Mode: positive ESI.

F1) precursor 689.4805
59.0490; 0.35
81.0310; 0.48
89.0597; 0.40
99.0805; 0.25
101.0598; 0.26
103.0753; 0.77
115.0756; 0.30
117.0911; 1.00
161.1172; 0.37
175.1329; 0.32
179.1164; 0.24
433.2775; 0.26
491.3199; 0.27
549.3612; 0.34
Small ions: 89.0597 C4H9O2+, 59.0490 C3H7O+. Elutes at 47.5 min.

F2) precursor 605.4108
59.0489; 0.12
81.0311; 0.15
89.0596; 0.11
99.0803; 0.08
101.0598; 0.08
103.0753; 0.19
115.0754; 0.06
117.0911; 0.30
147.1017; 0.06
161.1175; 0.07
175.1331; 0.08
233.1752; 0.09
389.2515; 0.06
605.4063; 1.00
Small ions: 89.0596 C4H9O2+, 59.0489 C3H7O+. Elutes at 47.5 min.

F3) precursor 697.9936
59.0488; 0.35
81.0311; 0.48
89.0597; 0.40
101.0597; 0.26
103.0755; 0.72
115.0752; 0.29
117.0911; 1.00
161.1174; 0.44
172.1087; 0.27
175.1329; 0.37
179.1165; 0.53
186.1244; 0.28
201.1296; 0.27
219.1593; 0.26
Small ions: 89.0597 C4H9O2+, 59.0488 C3H7O+. Elutes at 47.5 min.

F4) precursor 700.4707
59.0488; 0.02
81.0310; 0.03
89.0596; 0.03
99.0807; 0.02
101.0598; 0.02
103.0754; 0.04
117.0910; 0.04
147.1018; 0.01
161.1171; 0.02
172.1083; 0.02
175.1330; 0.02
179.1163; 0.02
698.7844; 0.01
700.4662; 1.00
Small ions: 89.0596 C4H9O2+, 59.0488 C3H7O+. Elutes at 47.6 min.

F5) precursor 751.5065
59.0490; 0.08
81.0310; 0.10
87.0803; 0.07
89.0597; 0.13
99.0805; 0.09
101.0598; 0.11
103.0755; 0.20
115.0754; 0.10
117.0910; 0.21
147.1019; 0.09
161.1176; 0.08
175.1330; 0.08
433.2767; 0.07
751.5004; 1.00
Small ions: 89.0597 C4H9O2+, 59.0490 C3H7O+. Formula candidates: C42H71O11+ 0.34. Elutes at 47.6 min.

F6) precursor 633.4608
59.0489; 0.07 <C3H7O+>
81.0311; 0.05 <C3H6NaO+>
87.0440; 0.04 <C4H7O2+>
89.0598; 0.10 <C4H9O2+>
99.0806; 0.05 <C6H11O+>
101.0598; 0.05 <C5H9O2+>
103.0755; 0.10 <C5H11O2+>
115.0756; 0.05 <C6H11O2+>
117.0911; 0.12 <C6H13O2+>
147.1016; 0.05 <C7H15O3+>
389.2512; 0.04 <C18H38NaO7+>
505.3361; 0.04 <C24H50NaO9+>
549.3613; 0.04 <C26H54NaO10+>
633.4558; 1.00 <precursor>
Tentative composition C32H66NaO10+. This ion alone may not settle the call. (p = 0.64). Elutes at 47.6 min.

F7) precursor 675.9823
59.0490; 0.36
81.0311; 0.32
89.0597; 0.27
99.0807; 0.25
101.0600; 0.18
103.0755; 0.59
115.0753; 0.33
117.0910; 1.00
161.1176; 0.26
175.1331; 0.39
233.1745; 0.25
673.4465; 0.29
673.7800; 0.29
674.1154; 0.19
Small ions: 89.0597 C4H9O2+, 59.0490 C3H7O+. Elutes at 47.7 min.

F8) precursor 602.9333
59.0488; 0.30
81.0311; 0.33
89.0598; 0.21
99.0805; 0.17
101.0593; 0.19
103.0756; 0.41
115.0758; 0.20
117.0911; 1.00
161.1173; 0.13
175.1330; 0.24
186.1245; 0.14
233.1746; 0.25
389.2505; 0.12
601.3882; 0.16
Small ions: 89.0598 C4H9O2+, 59.0488 C3H7O+. Elutes at 47.7 min.

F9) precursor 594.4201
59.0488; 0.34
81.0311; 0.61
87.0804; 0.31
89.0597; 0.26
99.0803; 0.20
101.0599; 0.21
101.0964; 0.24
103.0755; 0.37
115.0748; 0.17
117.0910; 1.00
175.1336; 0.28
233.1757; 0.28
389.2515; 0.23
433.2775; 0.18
Small ions: 89.0597 C4H9O2+, 59.0488 C3H7O+. Elutes at 47.7 min.

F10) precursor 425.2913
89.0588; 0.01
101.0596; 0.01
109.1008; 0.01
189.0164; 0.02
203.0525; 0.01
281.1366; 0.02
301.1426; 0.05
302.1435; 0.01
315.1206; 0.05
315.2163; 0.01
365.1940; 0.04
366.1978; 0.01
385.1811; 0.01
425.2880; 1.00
Small ions: 109.1008 C8H13+, 89.0588 C4H9O2+. Elutes at 47.8 min.

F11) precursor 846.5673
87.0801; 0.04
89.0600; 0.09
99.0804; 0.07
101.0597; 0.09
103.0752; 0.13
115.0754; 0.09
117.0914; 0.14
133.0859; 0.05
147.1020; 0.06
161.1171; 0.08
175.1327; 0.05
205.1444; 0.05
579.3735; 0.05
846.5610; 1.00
Small ions: 89.0600 C4H9O2+. Elutes at 47.8 min.

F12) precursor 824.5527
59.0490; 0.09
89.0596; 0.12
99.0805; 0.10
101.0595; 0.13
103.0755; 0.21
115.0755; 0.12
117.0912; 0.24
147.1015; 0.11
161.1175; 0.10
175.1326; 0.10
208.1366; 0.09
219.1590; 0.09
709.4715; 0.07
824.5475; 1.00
Small ions: 89.0596 C4H9O2+, 59.0490 C3H7O+. Elutes at 48.0 min.

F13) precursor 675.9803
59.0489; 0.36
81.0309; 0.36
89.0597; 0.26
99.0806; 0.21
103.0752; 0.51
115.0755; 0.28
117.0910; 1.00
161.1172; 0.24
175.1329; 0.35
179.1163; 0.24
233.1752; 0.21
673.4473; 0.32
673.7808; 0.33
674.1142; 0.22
Small ions: 89.0597 C4H9O2+, 59.0489 C3H7O+. Elutes at 48.0 min.

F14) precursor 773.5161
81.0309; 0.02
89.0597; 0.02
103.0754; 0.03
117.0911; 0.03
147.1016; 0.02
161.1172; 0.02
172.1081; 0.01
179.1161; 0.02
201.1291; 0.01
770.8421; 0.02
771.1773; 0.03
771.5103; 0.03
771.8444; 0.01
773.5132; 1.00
Small ions: 89.0597 C4H9O2+. Elutes at 48.1 min.

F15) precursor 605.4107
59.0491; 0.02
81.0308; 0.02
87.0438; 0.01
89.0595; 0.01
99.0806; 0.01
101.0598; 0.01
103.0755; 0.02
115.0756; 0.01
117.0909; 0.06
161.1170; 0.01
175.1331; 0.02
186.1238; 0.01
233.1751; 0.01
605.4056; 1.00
Small ions: 89.0595 C4H9O2+, 87.0438 C4H7O2+, 59.0491 C3H7O+. Elutes at 48.1 min.

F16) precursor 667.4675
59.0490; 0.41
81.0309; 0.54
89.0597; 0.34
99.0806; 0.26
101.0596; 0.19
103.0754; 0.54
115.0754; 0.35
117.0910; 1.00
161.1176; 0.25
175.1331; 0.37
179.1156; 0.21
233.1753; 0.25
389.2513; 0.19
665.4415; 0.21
Small ions: 89.0597 C4H9O2+, 59.0490 C3H7O+. Elutes at 48.1 min.

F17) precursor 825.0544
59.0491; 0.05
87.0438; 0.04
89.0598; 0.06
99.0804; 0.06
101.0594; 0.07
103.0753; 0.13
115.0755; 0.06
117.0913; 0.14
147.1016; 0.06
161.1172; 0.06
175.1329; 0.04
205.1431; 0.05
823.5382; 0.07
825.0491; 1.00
Small ions: 89.0598 C4H9O2+, 87.0438 C4H7O2+, 59.0491 C3H7O+. Elutes at 48.2 min.

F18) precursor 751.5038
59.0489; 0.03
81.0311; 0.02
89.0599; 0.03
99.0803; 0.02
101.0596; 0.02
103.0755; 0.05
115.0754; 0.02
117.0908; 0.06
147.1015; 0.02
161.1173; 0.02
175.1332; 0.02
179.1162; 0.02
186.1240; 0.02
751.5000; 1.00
Small ions: 89.0599 C4H9O2+, 59.0489 C3H7O+. Elutes at 48.3 min.

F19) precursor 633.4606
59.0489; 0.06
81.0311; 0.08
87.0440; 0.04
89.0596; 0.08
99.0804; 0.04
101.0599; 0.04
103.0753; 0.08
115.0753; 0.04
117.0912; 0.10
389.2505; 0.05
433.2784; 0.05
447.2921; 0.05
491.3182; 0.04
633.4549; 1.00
Small ions: 89.0596 C4H9O2+, 87.0440 C4H7O2+, 59.0489 C3H7O+. Elutes at 48.4 min.

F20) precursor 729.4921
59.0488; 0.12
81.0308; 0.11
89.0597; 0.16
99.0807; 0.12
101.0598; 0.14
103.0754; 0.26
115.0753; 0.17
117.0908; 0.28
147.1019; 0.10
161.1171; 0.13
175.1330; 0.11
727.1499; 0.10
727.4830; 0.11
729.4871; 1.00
Small ions: 89.0597 C4H9O2+, 59.0488 C3H7O+. Elutes at 48.4 min.

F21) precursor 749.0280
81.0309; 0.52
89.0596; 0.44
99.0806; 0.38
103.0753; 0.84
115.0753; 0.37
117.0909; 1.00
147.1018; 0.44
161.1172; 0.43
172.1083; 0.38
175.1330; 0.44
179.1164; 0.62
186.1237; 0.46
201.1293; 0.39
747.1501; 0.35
Small ions: 89.0596 C4H9O2+. Elutes at 48.5 min.

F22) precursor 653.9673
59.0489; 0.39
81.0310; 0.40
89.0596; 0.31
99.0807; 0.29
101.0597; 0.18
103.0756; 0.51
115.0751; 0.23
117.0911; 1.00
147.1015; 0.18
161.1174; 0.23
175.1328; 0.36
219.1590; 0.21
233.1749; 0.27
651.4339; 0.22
Small ions: 89.0596 C4H9O2+, 59.0489 C3H7O+. Elutes at 48.5 min.

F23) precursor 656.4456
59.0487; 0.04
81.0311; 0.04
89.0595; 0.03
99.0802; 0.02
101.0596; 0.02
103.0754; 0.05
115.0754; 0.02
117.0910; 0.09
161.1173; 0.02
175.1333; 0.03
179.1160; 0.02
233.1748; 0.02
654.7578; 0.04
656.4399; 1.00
Small ions: 89.0595 C4H9O2+, 59.0487 C3H7O+. Elutes at 48.7 min.

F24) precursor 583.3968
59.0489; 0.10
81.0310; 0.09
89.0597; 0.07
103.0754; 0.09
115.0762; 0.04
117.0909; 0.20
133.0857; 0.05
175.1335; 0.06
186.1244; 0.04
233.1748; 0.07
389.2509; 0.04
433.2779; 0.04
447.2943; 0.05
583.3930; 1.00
Small ions: 115.0762 C6H11O2+, 89.0597 C4H9O2+, 59.0489 C3H7O+. Elutes at 48.7 min.

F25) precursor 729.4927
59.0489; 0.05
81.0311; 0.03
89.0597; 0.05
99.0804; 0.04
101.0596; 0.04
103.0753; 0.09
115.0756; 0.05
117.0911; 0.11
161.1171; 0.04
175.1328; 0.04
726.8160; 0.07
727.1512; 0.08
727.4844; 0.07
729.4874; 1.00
Small ions: 89.0597 C4H9O2+, 59.0489 C3H7O+. Elutes at 48.8 min.

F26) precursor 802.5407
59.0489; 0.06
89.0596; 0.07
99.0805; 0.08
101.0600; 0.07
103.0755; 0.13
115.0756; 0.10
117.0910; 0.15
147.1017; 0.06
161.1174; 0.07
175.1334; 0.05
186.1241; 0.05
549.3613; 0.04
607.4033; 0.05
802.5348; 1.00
Small ions: 89.0596 C4H9O2+, 59.0489 C3H7O+. Elutes at 48.8 min.

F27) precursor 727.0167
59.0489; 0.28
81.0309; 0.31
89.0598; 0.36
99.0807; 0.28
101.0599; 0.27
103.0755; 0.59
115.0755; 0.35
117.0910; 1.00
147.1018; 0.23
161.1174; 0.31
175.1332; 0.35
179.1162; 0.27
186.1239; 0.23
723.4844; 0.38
Small ions: 89.0598 C4H9O2+, 59.0489 C3H7O+. Elutes at 48.8 min.

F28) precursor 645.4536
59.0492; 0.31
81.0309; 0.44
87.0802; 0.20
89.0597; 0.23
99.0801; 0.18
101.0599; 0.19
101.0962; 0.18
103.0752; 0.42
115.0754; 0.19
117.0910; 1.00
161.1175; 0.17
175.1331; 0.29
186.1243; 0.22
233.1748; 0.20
Small ions: 89.0597 C4H9O2+, 59.0492 C3H7O+. Elutes at 48.8 min.

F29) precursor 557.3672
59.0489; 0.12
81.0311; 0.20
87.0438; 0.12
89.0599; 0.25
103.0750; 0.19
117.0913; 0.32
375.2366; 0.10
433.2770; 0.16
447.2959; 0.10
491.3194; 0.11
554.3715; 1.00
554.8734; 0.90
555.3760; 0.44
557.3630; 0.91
Small ions: 89.0599 C4H9O2+, 87.0438 C4H7O2+, 59.0489 C3H7O+. Elutes at 48.9 min.

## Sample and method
Species: Nocardia
Mass spectrometer: maXis
Preparation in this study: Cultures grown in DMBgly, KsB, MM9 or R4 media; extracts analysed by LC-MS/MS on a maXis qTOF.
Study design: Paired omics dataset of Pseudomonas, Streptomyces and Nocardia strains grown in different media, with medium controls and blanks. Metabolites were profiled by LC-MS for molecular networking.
Medium: MM9
Strain: IFM0406
Data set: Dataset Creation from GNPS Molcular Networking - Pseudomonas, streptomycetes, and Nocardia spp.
